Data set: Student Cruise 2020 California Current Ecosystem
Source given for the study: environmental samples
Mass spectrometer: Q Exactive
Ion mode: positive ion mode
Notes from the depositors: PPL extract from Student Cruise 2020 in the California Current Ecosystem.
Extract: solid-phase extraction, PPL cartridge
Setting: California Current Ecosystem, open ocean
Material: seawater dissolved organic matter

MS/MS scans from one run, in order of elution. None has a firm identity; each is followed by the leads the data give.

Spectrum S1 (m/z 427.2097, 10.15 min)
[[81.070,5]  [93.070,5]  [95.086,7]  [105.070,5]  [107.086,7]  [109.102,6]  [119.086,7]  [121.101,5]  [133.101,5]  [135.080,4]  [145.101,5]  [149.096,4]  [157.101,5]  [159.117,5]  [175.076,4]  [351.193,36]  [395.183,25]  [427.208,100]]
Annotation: C23H32NaO6+; most likely C23H32O6 as [M+Na]+. No structure assigned.
Assigned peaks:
  m/z 81.070 C6H9+
  m/z 93.070 C7H9+
  m/z 95.086 C7H11+
  m/z 105.070 C8H9+
  m/z 107.086 C8H11+
  m/z 109.102 C8H13+
  m/z 119.086 C9H11+
  m/z 121.101 C9H13+
  m/z 133.101 C10H13+
  m/z 135.080 C9H11O+
  m/z 145.101 C11H13+
  m/z 149.096 C10H13O+
  m/z 157.101 C12H13+
  m/z 159.117 C12H15+
  m/z 175.076 C11H11O2+
  m/z 351.193 C21H28NaO3+ (C2H4O3 lost)
  m/z 395.183 C22H28NaO5+ (CH4O lost)
  m/z 427.208 C23H32NaO6+ precursor

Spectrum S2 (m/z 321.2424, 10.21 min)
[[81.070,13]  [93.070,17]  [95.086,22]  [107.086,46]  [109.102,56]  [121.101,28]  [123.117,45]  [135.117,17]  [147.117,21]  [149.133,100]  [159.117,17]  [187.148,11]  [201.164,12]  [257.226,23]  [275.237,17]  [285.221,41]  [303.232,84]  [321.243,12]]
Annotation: C20H33O3+; most likely C20H32O3 as [M+H]+. No structure assigned. Likely class: Prenol lipids.
Assigned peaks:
  m/z 81.070 C6H9+
  m/z 93.070 C7H9+
  m/z 95.086 C7H11+
  m/z 107.086 C8H11+
  m/z 109.102 C8H13+
  m/z 121.101 C9H13+
  m/z 123.117 C9H15+
  m/z 135.117 C10H15+
  m/z 147.117 C11H15+
  m/z 149.133 C11H17+
  m/z 159.117 C12H15+
  m/z 187.148 C14H19+
  m/z 201.164 C15H21+
  m/z 257.226 C19H29+ (CH2O2 + H2O lost)
  m/z 275.237 C19H31O+ (CH2O2 lost)
  m/z 285.221 C20H29O+ (2 H2O lost)
  m/z 321.243 C20H33O3+ precursor

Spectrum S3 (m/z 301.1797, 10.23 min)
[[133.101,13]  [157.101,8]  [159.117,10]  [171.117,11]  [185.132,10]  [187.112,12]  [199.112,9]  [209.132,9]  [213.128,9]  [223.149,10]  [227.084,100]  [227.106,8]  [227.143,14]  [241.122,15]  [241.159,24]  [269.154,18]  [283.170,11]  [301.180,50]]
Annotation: Composition C19H25O3+; not identified further.

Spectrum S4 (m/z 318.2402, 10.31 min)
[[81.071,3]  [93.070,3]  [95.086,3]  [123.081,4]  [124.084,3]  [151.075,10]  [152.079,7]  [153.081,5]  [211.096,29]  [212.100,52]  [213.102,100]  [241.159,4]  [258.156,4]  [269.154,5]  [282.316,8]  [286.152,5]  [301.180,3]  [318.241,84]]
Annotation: Composition C18H33NNaO2+; not identified further. Another ion of the same compound would help confirm this. Some main peaks are unassigned, so the spectrum may be mixed.

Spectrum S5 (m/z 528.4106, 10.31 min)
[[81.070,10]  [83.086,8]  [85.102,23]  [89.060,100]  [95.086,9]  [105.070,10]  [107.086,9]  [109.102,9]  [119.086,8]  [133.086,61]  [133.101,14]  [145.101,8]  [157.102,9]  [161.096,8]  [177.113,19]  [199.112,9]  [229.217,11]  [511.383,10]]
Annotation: C26H58NO9+; most likely C26H54O9 as [M+NH4]+. No structure assigned. Likely class: Organooxygen compounds.
Assigned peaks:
  m/z 81.070 C6H9+
  m/z 83.086 C6H11+
  m/z 85.102 C6H13+
  m/z 89.060 C4H9O2+
  m/z 95.086 C7H11+
  m/z 105.070 C8H9+
  m/z 107.086 C8H11+
  m/z 109.102 C8H13+
  m/z 119.086 C9H11+
  m/z 133.086 C6H13O3+
  m/z 133.101 C10H13+
  m/z 145.101 C11H13+
  m/z 157.102 C12H13+
  m/z 161.096 C11H13O+
  m/z 177.113 C8H17O4+
  m/z 199.112 C14H15O+
  m/z 229.217 C14H29O2+
Structure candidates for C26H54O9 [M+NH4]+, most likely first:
  CCCCCCCCCCOCCOCCOCCOCCOCCOCCOCCOCCO: 45%
  something else: 55%

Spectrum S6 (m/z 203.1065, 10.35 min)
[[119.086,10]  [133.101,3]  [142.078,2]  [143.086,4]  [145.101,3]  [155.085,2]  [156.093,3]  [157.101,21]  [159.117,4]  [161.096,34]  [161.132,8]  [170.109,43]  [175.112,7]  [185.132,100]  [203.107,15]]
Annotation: Composition C13H15O2+; not identified further.

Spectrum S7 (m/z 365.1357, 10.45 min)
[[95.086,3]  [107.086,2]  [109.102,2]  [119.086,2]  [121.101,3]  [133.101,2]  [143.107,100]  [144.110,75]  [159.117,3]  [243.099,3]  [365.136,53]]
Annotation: C20H22NaO5+; most likely C20H22O5 as [M+Na]+. No structure assigned.
Assigned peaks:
  m/z 143.107 C8H15O2+
  m/z 365.136 C20H22NaO5+ precursor

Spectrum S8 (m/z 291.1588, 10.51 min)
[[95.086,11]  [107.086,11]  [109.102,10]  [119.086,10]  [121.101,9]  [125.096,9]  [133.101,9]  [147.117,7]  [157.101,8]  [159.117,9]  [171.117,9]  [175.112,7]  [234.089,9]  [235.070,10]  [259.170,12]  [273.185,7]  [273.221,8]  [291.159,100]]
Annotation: C17H23O4+; most likely C17H22O4 as [M+H]+. No structure assigned.
Assigned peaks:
  m/z 95.086 C7H11+
  m/z 107.086 C8H11+
  m/z 109.102 C8H13+
  m/z 119.086 C9H11+
  m/z 121.101 C9H13+
  m/z 125.096 C8H13O+
  m/z 133.101 C10H13+
  m/z 147.117 C11H15+
  m/z 157.101 C12H13+
  m/z 159.117 C12H15+
  m/z 171.117 C13H15+
  m/z 175.112 C12H15O+
  m/z 234.089 C13H14O4+•
  m/z 291.159 C17H23O4+ precursor

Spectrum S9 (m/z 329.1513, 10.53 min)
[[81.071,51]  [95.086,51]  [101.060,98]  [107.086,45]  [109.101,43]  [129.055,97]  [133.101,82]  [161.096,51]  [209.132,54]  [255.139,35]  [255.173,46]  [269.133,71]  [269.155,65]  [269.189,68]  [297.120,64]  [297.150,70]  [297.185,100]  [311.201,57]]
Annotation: Low-mass fragments fit 161.096 C11H13O+, 133.101 C10H13+, 129.055 C6H9O3+, 109.101 C8H13+, 107.086 C8H11+, 101.060 C5H9O2+, 95.086 C7H11+, 81.071 C6H9+. No formula scored well. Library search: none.

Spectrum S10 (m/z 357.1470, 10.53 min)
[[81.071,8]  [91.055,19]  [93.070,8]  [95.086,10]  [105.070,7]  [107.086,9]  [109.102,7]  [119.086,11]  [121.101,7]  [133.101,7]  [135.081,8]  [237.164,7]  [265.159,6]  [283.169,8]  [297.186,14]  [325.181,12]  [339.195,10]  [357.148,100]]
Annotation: Low-mass fragments fit 135.081 C9H11O+, 133.101 C10H13+, 121.101 C9H13+, 119.086 C9H11+, 109.102 C8H13+, 107.086 C8H11+, 105.070 C8H9+, 95.086 C7H11+, 93.070 C7H9+, 91.055 C7H7+. No formula scored well. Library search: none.

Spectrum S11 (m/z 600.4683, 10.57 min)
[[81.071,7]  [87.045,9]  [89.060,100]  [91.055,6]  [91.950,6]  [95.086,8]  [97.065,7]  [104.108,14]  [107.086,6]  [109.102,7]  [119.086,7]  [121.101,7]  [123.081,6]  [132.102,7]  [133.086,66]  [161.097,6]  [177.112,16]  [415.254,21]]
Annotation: [M+NH4]+ of C30H62O10; probably Polidocanol, CCCCCCCCCCCCOCCOCCOCCOCCOCCOCCOCCOCCOCCO or a near isomer.
Assigned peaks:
  m/z 81.071 C6H9+
  m/z 87.045 C4H7O2+
  m/z 89.060 C4H9O2+
  m/z 91.055 C7H7+
  m/z 95.086 C7H11+
  m/z 97.065 C6H9O+
  m/z 107.086 C8H11+
  m/z 109.102 C8H13+
  m/z 119.086 C9H11+
  m/z 121.101 C9H13+
  m/z 123.081 C8H11O+
  m/z 133.086 C6H13O3+
  m/z 161.097 C11H13O+
  m/z 177.112 C8H17O4+
  m/z 415.254 C18H39O10+
Structure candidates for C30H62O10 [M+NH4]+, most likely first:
  Polidocanol, CCCCCCCCCCCCOCCOCCOCCOCCOCCOCCOCCOCCOCCO: 80%
  something else: 20%

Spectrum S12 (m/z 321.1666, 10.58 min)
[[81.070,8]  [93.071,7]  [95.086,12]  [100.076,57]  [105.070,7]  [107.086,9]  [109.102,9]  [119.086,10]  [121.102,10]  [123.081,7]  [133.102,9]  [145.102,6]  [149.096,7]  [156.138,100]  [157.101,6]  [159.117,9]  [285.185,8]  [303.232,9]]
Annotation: Low-mass fragments fit 159.117 C12H15+, 157.101 C12H13+, 156.138 C9H18NO+, 149.096 C10H13O+, 145.102 C11H13+, 133.102 C10H13+, 123.081 C8H11O+, 121.102 C9H13+, 119.086 C9H11+, 109.102 C8H13+, 107.086 C8H11+, 105.070 C8H9+, 100.076 C5H10NO+, 95.086 C7H11+, 93.071 C7H9+, 81.070 C6H9+. No formula scored well. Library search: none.

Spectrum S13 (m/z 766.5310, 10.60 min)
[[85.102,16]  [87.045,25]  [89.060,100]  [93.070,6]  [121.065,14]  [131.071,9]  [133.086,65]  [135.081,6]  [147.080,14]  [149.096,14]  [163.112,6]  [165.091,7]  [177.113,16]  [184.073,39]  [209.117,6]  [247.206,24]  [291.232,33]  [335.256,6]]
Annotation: Low-mass fragments fit 165.091 C10H13O2+, 163.112 C11H15O+, 149.096 C10H13O+, 135.081 C9H11O+, 133.086 C6H13O3+, 131.071 C6H11O3+, 121.065 C8H9O+, 93.070 C7H9+, 89.060 C4H9O2+, 87.045 C4H7O2+, 85.102 C6H13+. No formula scored well. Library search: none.

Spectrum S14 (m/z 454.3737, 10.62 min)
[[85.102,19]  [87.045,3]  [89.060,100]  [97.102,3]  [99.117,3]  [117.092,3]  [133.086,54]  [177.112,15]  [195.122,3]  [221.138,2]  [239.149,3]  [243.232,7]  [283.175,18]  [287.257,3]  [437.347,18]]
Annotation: [M+NH4]+ of C23H48O7; a weak lead is CCCCCCCCCCCOCCOCCOCCOCCOCCOCCO or something close to it. Likely class: Organooxygen compounds.
Assigned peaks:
  m/z 85.102 C6H13+
  m/z 89.060 C4H9O2+
  m/z 133.086 C6H13O3+
  m/z 177.112 C8H17O4+
  m/z 243.232 C15H31O2+
  m/z 283.175 C12H27O7+
  m/z 437.347 C23H49O7+ (NH3 lost)
Structure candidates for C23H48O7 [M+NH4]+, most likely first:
  CCCCCCCCCCCOCCOCCOCCOCCOCCOCCO: 66%
  something else: 34%

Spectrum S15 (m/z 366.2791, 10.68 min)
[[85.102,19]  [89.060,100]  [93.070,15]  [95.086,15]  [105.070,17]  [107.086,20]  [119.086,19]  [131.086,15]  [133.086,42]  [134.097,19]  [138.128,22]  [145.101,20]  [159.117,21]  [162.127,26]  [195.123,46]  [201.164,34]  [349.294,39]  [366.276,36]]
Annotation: C25H36NO+; most likely C25H35NO as [M+H]+. No structure assigned. This scan alone may not settle the call.
Assigned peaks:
  m/z 85.102 C6H13+
  m/z 93.070 C7H9+
  m/z 95.086 C7H11+
  m/z 105.070 C8H9+
  m/z 107.086 C8H11+
  m/z 119.086 C9H11+
  m/z 131.086 C10H11+
  m/z 134.097 C9H12N+
  m/z 138.128 C9H16N+
  m/z 145.101 C11H13+
  m/z 159.117 C12H15+
  m/z 162.127 C11H16N+
  m/z 201.164 C15H21+
  m/z 366.276 C25H36NO+ precursor
